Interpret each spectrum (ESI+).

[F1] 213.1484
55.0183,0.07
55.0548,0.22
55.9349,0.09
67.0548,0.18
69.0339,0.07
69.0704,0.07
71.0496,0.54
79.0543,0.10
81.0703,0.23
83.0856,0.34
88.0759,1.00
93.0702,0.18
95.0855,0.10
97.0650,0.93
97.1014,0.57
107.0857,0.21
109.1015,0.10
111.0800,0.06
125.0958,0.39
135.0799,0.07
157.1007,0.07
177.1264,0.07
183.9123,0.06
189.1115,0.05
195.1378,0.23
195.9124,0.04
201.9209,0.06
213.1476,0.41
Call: Small ions: 125.0958 C8H13O+, 109.1015 C8H13+, 107.0857 C8H11+, 97.1014 C7H13+, 97.0650 C6H9O+, 95.0855 C7H11+, 93.0702 C7H9+, 83.0856 C6H11+, 81.0703 C6H9+, 79.0543 C6H7+, 71.0496 C4H7O+, 69.0704 C5H9+, 69.0339 C4H5O+, 67.0548 C5H7+, 55.0548 C4H7+, 55.0183 C3H3O+. No confident formula. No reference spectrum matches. Retention time: 3.5 min.

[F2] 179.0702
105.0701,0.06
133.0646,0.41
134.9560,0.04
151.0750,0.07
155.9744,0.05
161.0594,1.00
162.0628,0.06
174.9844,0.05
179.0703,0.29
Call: Small ions: 105.0701 C8H9+. No confident formula. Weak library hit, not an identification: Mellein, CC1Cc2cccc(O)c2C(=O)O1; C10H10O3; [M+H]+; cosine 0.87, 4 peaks. Retention time: 3.5 min.

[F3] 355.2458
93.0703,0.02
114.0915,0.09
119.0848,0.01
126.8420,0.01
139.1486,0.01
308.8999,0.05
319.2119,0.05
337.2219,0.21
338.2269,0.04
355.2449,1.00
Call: Small ions: 139.1486 C10H19+, 114.0915 C6H12NO+, 93.0703 C7H9+. No confident formula. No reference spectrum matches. Retention time: 3.5 min.

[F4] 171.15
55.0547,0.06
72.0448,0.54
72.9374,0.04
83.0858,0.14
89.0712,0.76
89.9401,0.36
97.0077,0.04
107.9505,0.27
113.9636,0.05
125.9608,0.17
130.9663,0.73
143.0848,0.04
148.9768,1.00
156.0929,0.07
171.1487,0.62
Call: Small ions: 89.0712 C3H9N2O+, 83.0858 C6H11+, 72.0448 C3H6NO+, 55.0547 C4H7+. No confident formula. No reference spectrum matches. Retention time: 3.5 min.

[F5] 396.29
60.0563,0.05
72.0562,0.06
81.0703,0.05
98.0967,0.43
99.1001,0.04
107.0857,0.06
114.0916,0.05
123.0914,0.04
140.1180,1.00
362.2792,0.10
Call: Small ions: 140.1180 C7H14N3+, 107.0857 C8H11+, 98.0967 C6H12N+, 72.0562 C2H6N3+. No confident formula. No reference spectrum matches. Retention time: 3.4 min.

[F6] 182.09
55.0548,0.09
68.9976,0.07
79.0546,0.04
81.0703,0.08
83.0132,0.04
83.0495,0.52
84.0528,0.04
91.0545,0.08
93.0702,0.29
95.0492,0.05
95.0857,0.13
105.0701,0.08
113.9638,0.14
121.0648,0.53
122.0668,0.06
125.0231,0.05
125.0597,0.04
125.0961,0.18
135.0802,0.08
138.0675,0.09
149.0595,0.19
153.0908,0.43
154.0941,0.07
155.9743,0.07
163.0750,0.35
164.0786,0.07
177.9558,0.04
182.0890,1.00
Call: Small ions: 83.0495 C5H7O+, 55.0548 C4H7+. No confident formula. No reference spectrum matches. Retention time: 3.4 min.

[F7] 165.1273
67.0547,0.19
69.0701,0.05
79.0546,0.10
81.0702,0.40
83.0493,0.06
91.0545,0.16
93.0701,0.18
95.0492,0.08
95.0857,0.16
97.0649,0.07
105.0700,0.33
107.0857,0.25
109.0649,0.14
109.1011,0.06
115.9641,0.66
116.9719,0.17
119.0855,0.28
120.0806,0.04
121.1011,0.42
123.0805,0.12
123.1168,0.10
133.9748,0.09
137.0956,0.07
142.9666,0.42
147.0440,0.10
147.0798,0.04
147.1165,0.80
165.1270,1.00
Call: Small ions: 147.1165 C11H15+, 123.1168 C9H15+, 123.0805 C8H11O+, 120.0806 C8H10N+, 119.0855 C9H11+, 109.1011 C8H13+, 109.0649 C7H9O+, 107.0857 C8H11+, 105.0700 C8H9+, 97.0649 C6H9O+, 95.0857 C7H11+, 95.0492 C6H7O+, 93.0701 C7H9+, 91.0545 C7H7+, 83.0493 C5H7O+, 81.0702 C6H9+, 79.0546 C6H7+, 69.0701 C5H9+, 67.0547 C5H7+. Commonly read as 91.0545 (benzyl or tropylium), though other structures fit. No confident formula. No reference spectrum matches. Retention time: 3.5 min.

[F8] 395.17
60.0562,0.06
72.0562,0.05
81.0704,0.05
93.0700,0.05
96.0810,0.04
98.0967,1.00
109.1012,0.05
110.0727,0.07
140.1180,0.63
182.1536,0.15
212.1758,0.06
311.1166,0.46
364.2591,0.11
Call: Small ions: 140.1180 C7H14N3+, 109.1012 C8H13+, 98.0967 C6H12N+, 93.0700 C7H9+. No confident formula. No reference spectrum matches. Retention time: 3.4 min.

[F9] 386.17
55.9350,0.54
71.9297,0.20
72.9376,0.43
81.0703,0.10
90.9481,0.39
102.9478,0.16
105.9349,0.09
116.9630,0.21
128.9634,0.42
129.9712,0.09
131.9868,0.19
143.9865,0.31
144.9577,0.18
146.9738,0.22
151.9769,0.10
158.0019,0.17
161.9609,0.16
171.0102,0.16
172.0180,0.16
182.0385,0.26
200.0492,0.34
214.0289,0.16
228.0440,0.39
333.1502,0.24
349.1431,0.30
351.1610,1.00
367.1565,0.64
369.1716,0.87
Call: Probably not a sample metabolite as such: iron adduct ion, FeC13H34N2O7+. Estimated probability 0.80. Retention time: 3.5 min.

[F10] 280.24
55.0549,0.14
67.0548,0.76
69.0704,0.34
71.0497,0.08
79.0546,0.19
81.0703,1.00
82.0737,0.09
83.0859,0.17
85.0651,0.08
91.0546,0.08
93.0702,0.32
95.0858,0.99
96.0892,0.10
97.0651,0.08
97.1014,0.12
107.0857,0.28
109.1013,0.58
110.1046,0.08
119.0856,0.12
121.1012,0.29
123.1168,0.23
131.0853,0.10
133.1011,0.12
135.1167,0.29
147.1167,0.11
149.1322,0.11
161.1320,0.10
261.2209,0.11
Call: Small ions: 149.1322 C11H17+, 147.1167 C11H15+, 133.1011 C10H13+, 123.1168 C9H15+, 119.0856 C9H11+, 109.1013 C8H13+, 107.0857 C8H11+, 97.1014 C7H13+, 97.0651 C6H9O+, 95.0858 C7H11+, 93.0702 C7H9+, 91.0546 C7H7+, 85.0651 C5H9O+, 83.0859 C6H11+, 81.0703 C6H9+, 79.0546 C6H7+, 71.0497 C4H7O+, 69.0704 C5H9+, 67.0548 C5H7+. No confident formula. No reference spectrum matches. Retention time: 3.5 min.

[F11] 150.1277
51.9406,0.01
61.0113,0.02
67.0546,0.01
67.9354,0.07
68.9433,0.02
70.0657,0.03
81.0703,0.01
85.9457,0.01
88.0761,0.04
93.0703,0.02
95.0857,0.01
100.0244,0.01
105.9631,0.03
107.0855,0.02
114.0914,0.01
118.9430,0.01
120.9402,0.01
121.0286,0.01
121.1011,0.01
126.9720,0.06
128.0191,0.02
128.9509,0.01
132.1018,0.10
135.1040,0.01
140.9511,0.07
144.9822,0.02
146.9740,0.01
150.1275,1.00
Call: Small ions: 107.0855 C8H11+, 95.0857 C7H11+, 93.0703 C7H9+, 81.0703 C6H9+, 70.0657 C4H8N+, 67.0546 C5H7+. Commonly read as 70.0657 (proline immonium), though other structures fit. No confident formula. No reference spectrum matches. Retention time: 3.4 min.

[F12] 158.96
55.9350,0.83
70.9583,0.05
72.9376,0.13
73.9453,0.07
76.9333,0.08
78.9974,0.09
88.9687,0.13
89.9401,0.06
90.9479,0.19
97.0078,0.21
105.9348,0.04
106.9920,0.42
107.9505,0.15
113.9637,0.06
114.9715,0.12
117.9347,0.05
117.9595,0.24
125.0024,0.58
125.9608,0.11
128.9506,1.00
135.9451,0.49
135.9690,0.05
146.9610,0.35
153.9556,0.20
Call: Reads as inorganic or metal-containing ion. Estimated probability 0.80. Retention time: 3.4 min.

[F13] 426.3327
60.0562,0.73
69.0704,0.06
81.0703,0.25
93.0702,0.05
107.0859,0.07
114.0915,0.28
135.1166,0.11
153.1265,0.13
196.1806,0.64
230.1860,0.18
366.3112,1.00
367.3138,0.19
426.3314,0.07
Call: Small ions: 114.0915 C6H12NO+, 107.0859 C8H11+, 93.0702 C7H9+, 81.0703 C6H9+, 69.0704 C5H9+. No confident formula. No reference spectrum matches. Retention time: 3.4 min.

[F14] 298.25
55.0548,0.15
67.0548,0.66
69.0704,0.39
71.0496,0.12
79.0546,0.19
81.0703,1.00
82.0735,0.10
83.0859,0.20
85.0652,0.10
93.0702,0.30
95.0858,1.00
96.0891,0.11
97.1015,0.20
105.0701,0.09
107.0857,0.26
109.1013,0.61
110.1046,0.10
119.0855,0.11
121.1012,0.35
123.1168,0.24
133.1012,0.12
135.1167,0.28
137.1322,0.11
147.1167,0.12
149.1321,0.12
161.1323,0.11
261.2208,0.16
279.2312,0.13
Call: Small ions: 161.1323 C12H17+, 147.1167 C11H15+, 137.1322 C10H17+, 133.1012 C10H13+, 123.1168 C9H15+, 119.0855 C9H11+, 109.1013 C8H13+, 107.0857 C8H11+, 105.0701 C8H9+, 97.1015 C7H13+, 95.0858 C7H11+, 93.0702 C7H9+, 85.0652 C5H9O+, 83.0859 C6H11+, 81.0703 C6H9+, 79.0546 C6H7+, 71.0496 C4H7O+, 69.0704 C5H9+, 67.0548 C5H7+, 55.0548 C4H7+. No confident formula. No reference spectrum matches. Retention time: 3.5 min.

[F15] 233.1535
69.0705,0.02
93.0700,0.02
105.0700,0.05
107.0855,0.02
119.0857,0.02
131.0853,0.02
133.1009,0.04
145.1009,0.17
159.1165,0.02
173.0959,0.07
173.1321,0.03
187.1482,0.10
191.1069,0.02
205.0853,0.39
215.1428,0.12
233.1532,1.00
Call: Small ions: 159.1165 C12H15+, 145.1009 C11H13+, 133.1009 C10H13+, 131.0853 C10H11+, 119.0857 C9H11+, 107.0855 C8H11+, 105.0700 C8H9+, 93.0700 C7H9+. No confident formula. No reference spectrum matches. Retention time: 3.5 min.

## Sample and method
Source: Euphorbiaceae
Acquired on: Q-Exactive Plus
Preparation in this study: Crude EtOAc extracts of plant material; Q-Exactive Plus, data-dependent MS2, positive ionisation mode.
Material: plant crude extract
Extract: ethyl acetate
Setting: New Caledonia
Method: Q-Exactive Plus, ddMS2, positive mode
Study: New Caledonian Euphorbiaceae part1
Tags: euphorbiaceae, new-caledonia
Accession: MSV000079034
